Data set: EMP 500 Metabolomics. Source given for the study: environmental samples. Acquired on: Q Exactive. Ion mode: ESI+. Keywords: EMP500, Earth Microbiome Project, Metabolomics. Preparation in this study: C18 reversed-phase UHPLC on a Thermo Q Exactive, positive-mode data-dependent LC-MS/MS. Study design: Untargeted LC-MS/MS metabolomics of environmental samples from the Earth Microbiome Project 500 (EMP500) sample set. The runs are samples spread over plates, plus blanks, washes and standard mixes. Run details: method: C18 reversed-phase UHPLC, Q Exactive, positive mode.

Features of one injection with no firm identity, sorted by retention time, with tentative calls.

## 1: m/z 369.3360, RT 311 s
369.337:100[C23H45O3+ (precursor)] 57.070:35[C4H9+] 71.086:34[C5H11+] 95.085:24[C7H11+] 81.070:23[C6H9+] 85.101:20[C6H13+] 109.101:17[C8H13+] 69.070:16[C5H9+] 83.086:14[C6H11+] 97.101:14[C7H13+]
Assignment: Probably MG 20:0, C23H46O4, as [M+H-H2O]+. Estimated probability 0.80.

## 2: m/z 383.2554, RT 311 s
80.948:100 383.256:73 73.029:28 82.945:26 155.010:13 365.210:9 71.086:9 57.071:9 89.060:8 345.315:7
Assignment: Ion formula probably C25H35O3+. This scan alone may not settle the call. Some main peaks are unassigned, so the spectrum may be mixed.

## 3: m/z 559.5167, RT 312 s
559.517:100[C34H68N2NaO2+ (precursor)] 369.336:17 370.339:14 80.948:5 104.107:2[C5H14NO+] 123.117:2[C9H15+] 57.034:2[C3H5O+] 81.070:2[C6H9+] 109.102:1[C8H13+] 410.714:1
Assignment: [M+Na]+ of C34H68N2O2; a weak lead is N-[2-(hexadecanoylamino)ethyl]hexadecanamide, CCCCCCCCCCCCCCCC(=O)NCCNC(=O)CCCCCCCCCCCCCCC or something close to it. Another ion of the same compound would help confirm this. Estimated probability 0.62.

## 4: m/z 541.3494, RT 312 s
369.336:100[C23H45O3+] 57.070:14[C4H9+] 71.086:13[C5H11+] 81.070:10[C6H9+] 370.340:10 95.085:10[C7H11+] 85.101:8[C6H13+] 109.101:7[C8H13+] 69.070:7[C5H9+] 97.101:6[C7H13+]
Assignment: Probably LPG 20:0, C26H53O9P, as [M+H]+. Estimated probability 0.75.

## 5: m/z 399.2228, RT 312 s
73.029:100[C3H5O2+] 89.060:100[C4H9O2+] 133.086:46[C6H13O3+] 57.070:32[C4H9+] 128.071:30 110.060:24 71.086:23[C5H11+] 352.321:19 80.050:18 177.111:15[C8H17O4+]
Assignment: Ion C17H35O10+, likely [M+H]+ of C17H34O10; structure open. This scan alone may not settle the call. Estimated probability 0.80.
Structure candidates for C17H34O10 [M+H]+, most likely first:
  12% O=COCCOCCOCCOCCOCCOCCOCCOCCO (in silico)
  11% O=C(O)CCOCCOCCOCCOCCOCCOCCOCCO
  77% something else

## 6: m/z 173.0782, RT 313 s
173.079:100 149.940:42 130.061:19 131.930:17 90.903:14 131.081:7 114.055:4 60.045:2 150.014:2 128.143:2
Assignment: Ion formula probably C6H14NaO4+. Another ion of the same compound would help confirm this.

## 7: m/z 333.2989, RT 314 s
89.060:100 151.097:38[C6H15O4+] 133.101:30[C10H13+] 57.070:27[C4H9+] 91.054:27[C7H7+] 71.086:26[C5H11+] 133.086:19 80.948:18 85.101:17[C6H13+] 173.132:15
Assignment: Ion C19H41O4+, likely [M+H]+ of C19H40O4; structure open. Class: Organooxygen compounds. Estimated probability 0.90.
Structure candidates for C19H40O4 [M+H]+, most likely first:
  38% 2-[2-(2-tridecoxyethoxy)ethoxy]ethanol, CCCCCCCCCCCCCOCCOCCOCCO
  4% 2-[2-[2-(2-pentyloctoxy)ethoxy]ethoxy]ethanol, CCCCCCC(CCCCC)COCCOCCOCCO
  58% something else

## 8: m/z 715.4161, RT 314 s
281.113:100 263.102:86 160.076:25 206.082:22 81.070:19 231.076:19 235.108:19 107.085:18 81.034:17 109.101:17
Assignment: By mass alone: 109.101 C8H13+, 107.085 C8H11+, 81.070 C6H9+, 81.034 C5H5O+. No confident formula. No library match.

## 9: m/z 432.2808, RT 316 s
89.060:100[C4H9O2+ (*CCOCCO)] 133.086:63[C6H13O3+ (*CCOCCOCCO)] 264.174:46 80.948:24 177.112:17[C8H17O4+ (*CCOCCOCCOCCO)] 373.209:17[C15H33O10+] 265.178:12 415.254:12[C18H39O10+] 82.945:9 105.070:4[C8H9+]
Assignment: Likely Nonaethylene glycol, OCCOCCOCCOCCOCCOCCOCCOCCOCCO (C18H38O10, [M+NH4]+). Class: Organooxygen compounds. Estimated probability 0.82.
Structure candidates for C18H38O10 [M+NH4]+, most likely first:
  82% Nonaethylene glycol, OCCOCCOCCOCCOCCOCCOCCOCCOCCO
  18% something else

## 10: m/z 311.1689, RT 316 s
89.060:100[C4H9O2+] 73.029:88[C3H5O2+] 133.086:45[C6H13O3+] 80.948:15 82.945:14 69.070:12[C5H9+] 270.316:12 293.226:12 239.148:11[C10H23O6+] 71.086:6[C5H11+]
Assignment: Ion C13H27O8+, likely [M+H]+ of C13H26O8; structure open. Estimated probability 0.88.
Structure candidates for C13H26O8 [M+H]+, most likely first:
  51% O=COCCOCCOCCOCCOCCOCCO
  49% something else

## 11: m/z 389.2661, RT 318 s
389.266:100[C22H38NaO4+ (precursor)] 89.060:36 133.086:23 177.112:7 80.948:6 371.228:5 105.070:2[C8H9+] 330.889:2 171.116:2[C13H15+] 372.232:2
Assignment: Ion C22H38NaO4+, likely [M+Na]+ of C22H38O4; structure open. Another ion of the same compound would help confirm this. Estimated probability 0.75.

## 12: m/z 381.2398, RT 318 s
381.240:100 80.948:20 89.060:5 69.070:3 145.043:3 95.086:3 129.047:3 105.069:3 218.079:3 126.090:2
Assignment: Ion formula probably C23H34NaO3+.

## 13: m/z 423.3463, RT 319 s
113.000:100 405.337:88[C26H45O3+] 151.112:32[C10H15O+] 97.101:26[C7H13+] 83.086:25[C6H11+] 387.325:24[C26H43O2+] 69.070:24[C5H9+] 57.070:15[C4H9+] 95.085:15[C7H11+] 98.984:13
Assignment: Ion formula probably C26H47O4+. Estimated probability 0.65.

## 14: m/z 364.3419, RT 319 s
75.044:100[C3H7O2+] 57.034:53[C3H5O+] 97.101:38[C7H13+] 83.086:25[C6H11+] 69.070:23[C5H9+] 111.117:19[C8H15+] 57.070:19[C4H9+] 71.086:13[C5H11+] 93.054:9[C3H9O3+] 85.101:8[C6H13+]
Assignment: [M+NH4]+ of C20H42O4; a weak lead is 1-O-(2R-methoxy-hexadecyl)-glycerol, CCCCCCCCCCCCCCC(COCC(O)CO)OC or something close to it. Estimated probability 0.52.
Structure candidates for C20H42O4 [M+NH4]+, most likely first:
  52% 1-O-(2R-methoxy-hexadecyl)-glycerol, CCCCCCCCCCCCCCC(COCC(O)CO)OC
  6% 3-(1-methoxyhexadecoxy)propane-1,2-diol, CCCCCCCCCCCCCCCC(OC)OCC(O)CO
  42% something else

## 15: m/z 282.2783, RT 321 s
282.279:100[C18H36NO+ (precursor)] 89.060:79 69.070:61[C5H9+] 97.101:59[C7H13+] 83.086:46[C6H11+] 57.070:37[C4H9+] 95.085:36[C7H11+] 87.044:34 133.086:32 247.242:32[C18H31+]
Assignment: Composition C18H36NO+; not identified further. Estimated probability 1.00.

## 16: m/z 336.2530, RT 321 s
336.253:100[C20H34NO3+ (precursor)] 224.128:47[C12H18NO3+] 133.101:8[C10H13+] 80.948:8 131.086:6[C10H11+] 119.085:6[C9H11+] 145.101:5[C11H13+] 109.065:5[C7H9O+] 179.106:4[C11H15O2+] 171.117:4[C13H15+]
Assignment: Ion formula probably C20H34NO3+. Estimated probability 0.75.

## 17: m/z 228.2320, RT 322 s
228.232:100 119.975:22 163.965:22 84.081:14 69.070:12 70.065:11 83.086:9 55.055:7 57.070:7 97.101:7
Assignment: Ion formula probably C14H30NO+. This scan alone may not settle the call.

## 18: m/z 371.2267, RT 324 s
89.060:100[C4H9O2+ (*CCOCCO)] 133.086:51[C6H13O3+ (*CCOCCOCCO)] 73.029:25[C3H5O2+] 177.113:11[C8H17O4+ (*CCOCCOCCOCCO)] 327.200:11[C14H31O8+] 87.044:7[C4H7O2+] 80.948:3 86.060:3 82.945:2 103.087:2
Assignment: Likely Octaethylene glycol, OCCOCCOCCOCCOCCOCCOCCOCCO (C16H34O9, [M+H]+). Estimated probability 0.90.
Structure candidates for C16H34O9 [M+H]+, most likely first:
  90% Octaethylene glycol, OCCOCCOCCOCCOCCOCCOCCOCCO
  10% something else

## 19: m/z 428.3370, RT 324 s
361.274:100[C23H37O3+] 137.060:56[C8H9O2+] 379.284:19[C23H39O4+] 113.000:13 95.085:9[C7H11+] 362.276:9 111.044:8[C6H7O2+] 81.070:7[C6H9+] 109.101:5[C8H13+] 75.044:5[C3H7O2+]
Assignment: Ion C24H46NO5+, likely [M+NH4]+ of C24H42O5; structure open. Estimated probability 0.80.

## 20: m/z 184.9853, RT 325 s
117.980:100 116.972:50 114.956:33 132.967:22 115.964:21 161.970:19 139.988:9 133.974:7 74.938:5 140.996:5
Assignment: Likely inorganic or metal-containing ion. Estimated probability 0.80.

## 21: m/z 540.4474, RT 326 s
104.107:100 89.060:58 369.336:32 133.086:28 455.251:21 105.110:19 71.086:18[C5H11+] 57.070:14[C4H9+] 283.283:13 85.101:13[C6H13+]
Assignment: Composition C28H62NO8+; not identified further. Class: Organooxygen compounds. This scan alone may not settle the call. Estimated probability 0.96.

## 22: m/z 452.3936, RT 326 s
89.060:100 133.086:50 71.086:30[C5H11+] 57.070:30[C4H9+] 113.000:24 239.149:24[C10H23O6+] 85.101:17[C6H13+] 435.368:15[C24H51O6+] 75.044:10[C3H7O2+] 177.112:7
Assignment: [M+NH4]+ of C24H50O6; a weak lead is CCCCCCCCCCCCCCOCCOCCOCCOCCOCCO or something close to it. Class: Organooxygen compounds. Estimated probability 0.54.
Structure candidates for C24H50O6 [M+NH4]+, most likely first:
  54% CCCCCCCCCCCCCCOCCOCCOCCOCCOCCO
  46% something else

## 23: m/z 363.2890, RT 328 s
363.290:100[C23H39O3+ (precursor)] 89.060:30 123.080:27[C8H11O+] 179.143:23[C12H19O+] 151.096:16 57.070:15[C4H9+] 307.225:11[C19H31O3+] 71.086:11[C5H11+] 331.262:8[C22H35O2+] 133.086:7
Assignment: Ion C23H39O3+, likely [M+H]+ of C23H38O3; structure open. This scan alone may not settle the call. Estimated probability 0.73.
Structure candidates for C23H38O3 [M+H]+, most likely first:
  41% methyl 11-(3,4-dimethyl-5-pentylfuran-2-yl)undec-10-enoate, CCCCCc1oc(C=CCCCCCCCCC(=O)OC)c(C)c1C
  59% something else

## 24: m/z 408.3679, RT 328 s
89.060:100 195.123:51[C8H19O5+] 133.086:51 391.342:25[C22H47O5+] 71.086:24[C5H11+] 57.070:22[C4H9+] 85.101:17[C6H13+] 113.000:14 177.112:9 83.086:8[C6H11+]
Assignment: [M+NH4]+ of C22H46O5; a weak lead is 2-[2-[2-(2-tetradecoxyethoxy)ethoxy]ethoxy]ethanol, CCCCCCCCCCCCCCOCCOCCOCCOCCO or something close to it. Estimated probability 0.56.
Structure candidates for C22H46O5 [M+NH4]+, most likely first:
  56% 2-[2-[2-(2-tetradecoxyethoxy)ethoxy]ethoxy]ethanol, CCCCCCCCCCCCCCOCCOCCOCCOCCO
  44% something else

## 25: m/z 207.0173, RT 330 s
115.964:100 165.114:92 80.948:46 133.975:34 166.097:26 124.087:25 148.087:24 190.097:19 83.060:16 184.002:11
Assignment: By mass alone: 83.060 C4H7N2+. No confident formula. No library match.

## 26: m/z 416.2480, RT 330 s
89.060:100[C4H9O2+] 133.086:53[C6H13O3+] 73.029:47[C3H5O2+] 334.245:41 137.059:18[C8H9O2+] 335.249:13 177.112:12[C8H17O4+] 371.228:9[C16H35O9+] 138.064:8 352.258:8
Assignment: Ion C17H38NO10+, likely [M+NH4]+ of C17H34O10; structure open. Estimated probability 0.86.
Structure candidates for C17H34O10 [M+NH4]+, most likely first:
  21% O=COCCOCCOCCOCCOCCOCCOCCOCCO (in silico)
  79% something else

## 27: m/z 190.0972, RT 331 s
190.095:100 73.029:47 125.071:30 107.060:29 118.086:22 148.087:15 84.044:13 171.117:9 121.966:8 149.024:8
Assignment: Neutral losses: C2H2O to 148.087. By mass alone: 107.060 C6H7N2+, 84.044 C4H6NO+. Often a marker: 84.044 (glutamate or glutamine fragment); isomers are possible. No confident formula. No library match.

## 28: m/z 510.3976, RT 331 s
89.060:100[C4H9O2+] 104.107:88 73.029:63[C3H5O2+] 133.086:57[C6H13O3+] 57.070:39[C4H9+] 283.174:28[C12H27O7+] 71.086:27[C5H11+] 101.071:24 177.112:20[C8H17O4+] 510.393:17
Assignment: Ion formula probably C26H56NO8+. This scan alone may not settle the call. Estimated probability 0.90.

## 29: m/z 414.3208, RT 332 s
113.000:100 89.060:62 333.242:61[C21H33O3+] 115.004:44 75.044:44[C3H7O2+] 133.086:31 137.060:25[C8H9O2+] 57.070:24[C4H9+] 71.086:18[C5H11+] 87.044:16[C4H7O2+]
Assignment: Ion C23H44NO5+, likely [M+NH4]+ of C23H40O5; structure open. Estimated probability 0.77.

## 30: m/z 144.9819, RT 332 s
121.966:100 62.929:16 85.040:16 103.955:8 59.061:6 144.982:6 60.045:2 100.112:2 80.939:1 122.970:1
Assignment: Likely inorganic or metal-containing ion. Estimated probability 0.80.

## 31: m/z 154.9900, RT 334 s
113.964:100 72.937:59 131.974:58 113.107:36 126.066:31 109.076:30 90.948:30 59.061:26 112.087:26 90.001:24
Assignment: Probably not a sample metabolite as such: iron adduct ion, FeC4H7N2O+. Estimated probability 0.94.

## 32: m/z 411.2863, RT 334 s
113.000:100[CH6O4P+] 75.044:42[C3H7O2+] 71.086:17[C5H11+] 57.070:16[C4H9+] 85.101:12[C6H13+] 57.034:6[C3H5O+] 169.026:3 299.294:3 97.101:2 187.036:2
Assignment: [M+H]+ of C20H43O6P; a weak lead is mlpa(O-16:0), CCCCCCCCCCCCCCCCOCC(O)COP(=O)(O)OC or something close to it. Class: Glycerophospholipids. Estimated probability 0.64.
Structure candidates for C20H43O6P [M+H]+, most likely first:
  64% mlpa(O-16:0), CCCCCCCCCCCCCCCCOCC(O)COP(=O)(O)OC
  36% something else

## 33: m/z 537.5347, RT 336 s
282.278:100[C18H36NO+] 281.294:31[C18H37N2+] 299.305:27[C18H39N2O+] 104.107:16[C5H14NO+] 283.282:8 537.533:5[C34H69N2O2+ (precursor)] 91.058:4 101.071:3 184.074:3 355.070:2
Assignment: [M+H]+ of C34H68N2O2; a weak lead is N-[2-(hexadecanoylamino)ethyl]hexadecanamide, CCCCCCCCCCCCCCCC(=O)NCCNC(=O)CCCCCCCCCCCCCCC or something close to it. Class: Fatty Acyls. Estimated probability 0.54.
Structure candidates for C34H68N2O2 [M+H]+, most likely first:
  54% N-[2-(hexadecanoylamino)ethyl]hexadecanamide, CCCCCCCCCCCCCCCC(=O)NCCNC(=O)CCCCCCCCCCCCCCC
  4% 2-hexyl-N-[2-(2-hexyldecanoylamino)ethyl]decanamide, CCCCCCCCC(CCCCCC)C(=O)NCCNC(=O)C(CCCCCC)CCCCCCCC
  42% something else

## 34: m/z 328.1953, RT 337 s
89.060:100[C4H9O2+ (*CCOCCO)] 133.086:52[C6H13O3+ (*CCOCCOCCO)] 73.029:45[C3H5O2+] 283.175:27[C12H27O7+] 177.112:14[C8H17O4+ (*CCOCCOCCOCCO)] 80.948:11 82.945:5 90.063:5 311.170:3 87.044:3
Assignment: Likely O=COCCOCCOCCOCCOCCOCCO (C13H26O8, [M+NH4]+). Class: Carboxylic acids and derivatives. Estimated probability 0.75.
Structure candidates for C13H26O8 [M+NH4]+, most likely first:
  75% O=COCCOCCOCCOCCOCCOCCO
  25% something else
